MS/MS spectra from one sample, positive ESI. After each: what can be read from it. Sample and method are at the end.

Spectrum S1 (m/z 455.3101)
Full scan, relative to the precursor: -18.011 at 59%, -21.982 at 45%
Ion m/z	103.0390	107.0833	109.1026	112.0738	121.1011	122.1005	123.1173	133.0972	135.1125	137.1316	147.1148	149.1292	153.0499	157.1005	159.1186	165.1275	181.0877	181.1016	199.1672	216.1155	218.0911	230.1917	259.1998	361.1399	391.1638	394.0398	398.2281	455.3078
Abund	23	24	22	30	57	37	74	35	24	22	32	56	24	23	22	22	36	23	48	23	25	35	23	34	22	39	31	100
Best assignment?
Low-mass fragments fit 157.1005 C12H13+, 137.1316 C10H17+, 121.1011 C9H13+, 103.0390 C4H7O3+. Observed at 486 s. Energy setting: 34.

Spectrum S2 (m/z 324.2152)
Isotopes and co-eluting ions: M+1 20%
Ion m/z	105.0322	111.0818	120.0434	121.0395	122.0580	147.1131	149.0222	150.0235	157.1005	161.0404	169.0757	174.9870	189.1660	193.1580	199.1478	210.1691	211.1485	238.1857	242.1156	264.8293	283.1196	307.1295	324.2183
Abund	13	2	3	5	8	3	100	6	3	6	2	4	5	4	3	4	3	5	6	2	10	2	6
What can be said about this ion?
Tentative composition C18H30NO4+. Likely class: Benzene and substituted derivatives. Observed at 495 s. Energy setting: 23.

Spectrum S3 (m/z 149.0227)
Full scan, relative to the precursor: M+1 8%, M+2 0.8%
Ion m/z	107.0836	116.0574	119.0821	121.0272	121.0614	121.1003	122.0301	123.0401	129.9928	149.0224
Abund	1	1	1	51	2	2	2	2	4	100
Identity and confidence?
Mass differences fit CO to 121.0272. The ion is C8H5O3+. This scan alone may not settle the call. Observed at 494 s. Energy setting: 9.

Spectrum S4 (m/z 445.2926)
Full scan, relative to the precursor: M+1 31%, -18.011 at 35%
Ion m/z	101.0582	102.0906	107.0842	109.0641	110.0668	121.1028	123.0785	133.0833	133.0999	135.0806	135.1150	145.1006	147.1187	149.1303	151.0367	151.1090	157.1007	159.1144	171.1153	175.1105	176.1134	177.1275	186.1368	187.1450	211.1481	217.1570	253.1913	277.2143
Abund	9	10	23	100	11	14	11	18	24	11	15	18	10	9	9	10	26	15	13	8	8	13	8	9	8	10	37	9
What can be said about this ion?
Tentative composition C27H41O5+. This scan alone may not settle the call. Observed at 489 s. Energy setting: 33.

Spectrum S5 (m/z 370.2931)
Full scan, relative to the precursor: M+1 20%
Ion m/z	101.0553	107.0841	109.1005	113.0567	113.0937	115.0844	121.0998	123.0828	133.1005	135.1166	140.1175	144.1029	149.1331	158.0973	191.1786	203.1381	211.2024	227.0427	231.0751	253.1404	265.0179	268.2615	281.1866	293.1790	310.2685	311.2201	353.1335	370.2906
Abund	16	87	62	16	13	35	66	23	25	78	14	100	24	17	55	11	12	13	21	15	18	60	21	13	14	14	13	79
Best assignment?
Mass differences fit C3H9N to 311.2201. Low-mass fragments fit 140.1175 C7H14N3+, 135.1166 C10H15+, 133.1005 C10H13+, 121.0998 C9H13+, 109.1005 C8H13+. Observed at 481 s. Energy setting: 27.

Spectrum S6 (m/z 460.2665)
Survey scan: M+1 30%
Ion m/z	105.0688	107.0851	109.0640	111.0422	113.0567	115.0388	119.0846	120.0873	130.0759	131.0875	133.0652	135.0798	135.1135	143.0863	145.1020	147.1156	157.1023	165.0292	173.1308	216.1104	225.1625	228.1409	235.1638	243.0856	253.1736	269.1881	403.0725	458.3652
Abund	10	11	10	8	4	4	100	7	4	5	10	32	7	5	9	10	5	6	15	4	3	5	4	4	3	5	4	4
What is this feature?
Tentative composition C26H38NO6+. Observed at 479 s. Energy setting: 34.

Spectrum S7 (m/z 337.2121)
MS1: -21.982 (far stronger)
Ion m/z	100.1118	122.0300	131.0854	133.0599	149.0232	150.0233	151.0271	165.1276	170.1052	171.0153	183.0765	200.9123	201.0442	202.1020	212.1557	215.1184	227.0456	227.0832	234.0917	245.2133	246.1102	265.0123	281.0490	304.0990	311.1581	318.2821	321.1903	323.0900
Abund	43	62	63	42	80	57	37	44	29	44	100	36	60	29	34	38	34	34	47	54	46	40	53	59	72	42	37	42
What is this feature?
The ion is C21H30NaO2+. Another ion of the same compound would help confirm this. Some main peaks are unassigned, so the spectrum may be mixed. Observed at 479 s. Energy setting: 25.

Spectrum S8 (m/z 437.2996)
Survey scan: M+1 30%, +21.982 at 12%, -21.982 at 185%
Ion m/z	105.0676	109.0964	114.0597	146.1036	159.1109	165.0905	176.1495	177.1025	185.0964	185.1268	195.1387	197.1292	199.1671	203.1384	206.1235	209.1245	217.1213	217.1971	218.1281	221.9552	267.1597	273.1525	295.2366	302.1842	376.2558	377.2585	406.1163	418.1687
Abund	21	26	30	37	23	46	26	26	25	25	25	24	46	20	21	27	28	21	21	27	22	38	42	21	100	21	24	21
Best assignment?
The ion is C27H42NaO3+. Another ion of the same compound would help confirm this. Some main peaks are unassigned, so the spectrum may be mixed. Observed at 492 s. Energy setting: 33.

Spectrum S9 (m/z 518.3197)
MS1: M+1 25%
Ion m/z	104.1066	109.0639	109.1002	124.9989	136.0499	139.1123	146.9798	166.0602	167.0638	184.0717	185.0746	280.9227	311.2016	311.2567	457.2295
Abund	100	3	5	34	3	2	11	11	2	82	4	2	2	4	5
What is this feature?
C26H49NO7P+; most likely C26H48NO7P as [M+H]+. No structure assigned. Likely class: Glycerophospholipids. Observed at 495 s. Energy setting: 39.

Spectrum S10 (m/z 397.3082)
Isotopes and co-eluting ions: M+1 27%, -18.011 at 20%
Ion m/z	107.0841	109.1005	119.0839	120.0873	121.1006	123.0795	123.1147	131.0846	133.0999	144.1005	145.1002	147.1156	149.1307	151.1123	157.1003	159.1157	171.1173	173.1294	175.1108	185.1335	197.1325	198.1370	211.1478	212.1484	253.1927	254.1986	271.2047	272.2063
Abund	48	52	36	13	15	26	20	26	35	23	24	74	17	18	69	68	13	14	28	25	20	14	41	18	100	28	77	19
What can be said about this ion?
C27H41O2+; most likely C27H40O2 as [M+H]+. No structure assigned. Observed at 488 s. Energy setting: 29.

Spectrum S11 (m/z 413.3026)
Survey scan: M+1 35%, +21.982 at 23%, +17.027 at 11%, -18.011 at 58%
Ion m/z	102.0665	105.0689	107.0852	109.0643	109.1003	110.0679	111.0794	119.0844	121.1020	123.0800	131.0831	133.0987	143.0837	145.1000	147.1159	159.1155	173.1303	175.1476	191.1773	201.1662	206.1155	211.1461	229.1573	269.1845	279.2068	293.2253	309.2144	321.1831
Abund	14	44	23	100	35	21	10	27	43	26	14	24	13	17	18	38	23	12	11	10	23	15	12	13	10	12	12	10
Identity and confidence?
C27H41O3+; most likely C27H40O3 as [M+H]+. No structure assigned. Observed at 478 s. Energy setting: 30.6.
Candidates for C27H40O3 [M+H]+, with the chance of each: spirost-4-en-3-one, CC1CCC2(OC1)OC1CC3C4CCC5=CC(=O)CCC5(C)C4CCC3(C)C1C2C (0.07); Calcipotriol, C=C1C(=CC=C2CCCC3(C)C2CCC3C(C)C=CC(O)C2CC2)CC(O)CC1O (0.05); CC1CCC(C(C)C2CCC3C4CCC5=CC(=O)CCC5(C)C4CCC23C)OC1=O (0.04); not listed (0.84)

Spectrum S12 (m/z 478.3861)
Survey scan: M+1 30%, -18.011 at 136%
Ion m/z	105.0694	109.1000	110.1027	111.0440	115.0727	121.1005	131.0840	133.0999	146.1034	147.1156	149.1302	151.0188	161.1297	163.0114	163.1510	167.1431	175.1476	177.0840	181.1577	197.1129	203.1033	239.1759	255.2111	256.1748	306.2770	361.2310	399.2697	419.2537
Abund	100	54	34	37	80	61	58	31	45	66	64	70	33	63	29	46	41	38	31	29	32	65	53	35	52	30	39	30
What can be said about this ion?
Tentative composition C29H52NO4+. Some main peaks are unassigned, so the spectrum may be mixed. Observed at 496 s. Energy setting: 36.

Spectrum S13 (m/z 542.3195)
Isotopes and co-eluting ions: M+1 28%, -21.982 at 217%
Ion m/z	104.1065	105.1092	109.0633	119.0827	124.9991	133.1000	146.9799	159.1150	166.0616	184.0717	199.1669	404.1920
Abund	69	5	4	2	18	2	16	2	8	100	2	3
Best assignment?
Likely the lipid LPC 20:5 (C28H48NO7P, [M+H]+). Observed at 499 s. Energy setting: 41.

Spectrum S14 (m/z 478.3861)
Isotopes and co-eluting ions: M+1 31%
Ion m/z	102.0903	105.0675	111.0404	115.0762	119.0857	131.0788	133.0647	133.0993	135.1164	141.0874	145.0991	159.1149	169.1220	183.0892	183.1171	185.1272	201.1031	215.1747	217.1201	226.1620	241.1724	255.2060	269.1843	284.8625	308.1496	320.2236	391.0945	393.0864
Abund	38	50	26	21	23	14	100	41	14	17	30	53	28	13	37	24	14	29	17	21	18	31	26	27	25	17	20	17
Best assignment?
Tentative composition C29H52NO4+. This scan alone may not settle the call. Some main peaks are unassigned, so the spectrum may be mixed. Observed at 472 s. Energy setting: 36.

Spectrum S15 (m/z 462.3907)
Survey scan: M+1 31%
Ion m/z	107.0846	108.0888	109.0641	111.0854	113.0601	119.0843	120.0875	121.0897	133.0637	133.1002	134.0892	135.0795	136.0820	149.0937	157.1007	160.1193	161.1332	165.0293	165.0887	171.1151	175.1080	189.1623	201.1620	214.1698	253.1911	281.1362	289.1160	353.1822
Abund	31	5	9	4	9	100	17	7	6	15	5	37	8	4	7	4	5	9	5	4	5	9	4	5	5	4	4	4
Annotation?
Low-mass fragments fit 157.1007 C12H13+, 135.0795 C9H11O+, 133.1002 C10H13+, 119.0843 C9H11+, 109.0641 C7H9O+, 107.0846 C8H11+. Tentative formulas, best first: C29H52NO3+ (score 0.82, explains 57%). Top candidate: [M+H]+ of C29H51NO3. Observed at 489 s. Energy setting: 35.

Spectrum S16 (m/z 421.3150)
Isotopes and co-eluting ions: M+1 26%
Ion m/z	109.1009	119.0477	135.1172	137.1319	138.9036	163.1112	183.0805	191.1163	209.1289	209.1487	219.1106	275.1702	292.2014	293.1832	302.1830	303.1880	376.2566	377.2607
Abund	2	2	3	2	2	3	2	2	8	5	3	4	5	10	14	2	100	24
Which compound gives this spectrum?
Mass differences fit C2H7N to 376.2566. Tentative formulas, best first: C23H41N4O3+ (score 0.30, explains 50%). Observed at 492 s. Energy setting: 31.

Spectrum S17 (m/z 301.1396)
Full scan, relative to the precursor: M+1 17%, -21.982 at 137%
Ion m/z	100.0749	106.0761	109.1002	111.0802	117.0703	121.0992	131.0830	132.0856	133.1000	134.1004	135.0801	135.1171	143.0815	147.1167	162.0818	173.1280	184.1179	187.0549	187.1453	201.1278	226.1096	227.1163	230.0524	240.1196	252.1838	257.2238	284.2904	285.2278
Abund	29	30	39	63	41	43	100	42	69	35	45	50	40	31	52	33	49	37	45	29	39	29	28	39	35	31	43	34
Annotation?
Tentative composition C16H22NaO4+. Observed at 495 s. Energy setting: 22.

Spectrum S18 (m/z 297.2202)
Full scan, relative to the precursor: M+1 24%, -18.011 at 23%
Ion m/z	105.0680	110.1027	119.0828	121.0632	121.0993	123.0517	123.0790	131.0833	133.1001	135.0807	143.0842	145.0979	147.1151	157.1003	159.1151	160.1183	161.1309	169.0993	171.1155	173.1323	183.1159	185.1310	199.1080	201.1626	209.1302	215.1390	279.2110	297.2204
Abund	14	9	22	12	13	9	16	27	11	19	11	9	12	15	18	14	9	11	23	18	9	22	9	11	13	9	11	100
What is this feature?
The ion is C21H29O+. This scan alone may not settle the call. Observed at 475 s. Energy setting: 21.

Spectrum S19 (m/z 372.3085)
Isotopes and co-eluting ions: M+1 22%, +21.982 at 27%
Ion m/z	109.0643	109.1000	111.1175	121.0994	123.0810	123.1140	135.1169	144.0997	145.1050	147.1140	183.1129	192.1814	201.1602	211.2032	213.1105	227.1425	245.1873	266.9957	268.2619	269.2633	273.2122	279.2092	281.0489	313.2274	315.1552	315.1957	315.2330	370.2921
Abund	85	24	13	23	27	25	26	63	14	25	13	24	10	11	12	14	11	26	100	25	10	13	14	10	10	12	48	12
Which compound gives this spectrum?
Tentative composition C21H42NO4+. This scan alone may not settle the call. Some main peaks are unassigned, so the spectrum may be mixed. Observed at 485 s. Energy setting: 27.

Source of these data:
Organism: Homo sapiens
Acquired on: Agilent 6550 QTOF
This injection: method: RPLC positive mode; material: follicular fluid; clinical group: unexplained infertility; sample source: Follicular fluid; fertility status: UI
Study: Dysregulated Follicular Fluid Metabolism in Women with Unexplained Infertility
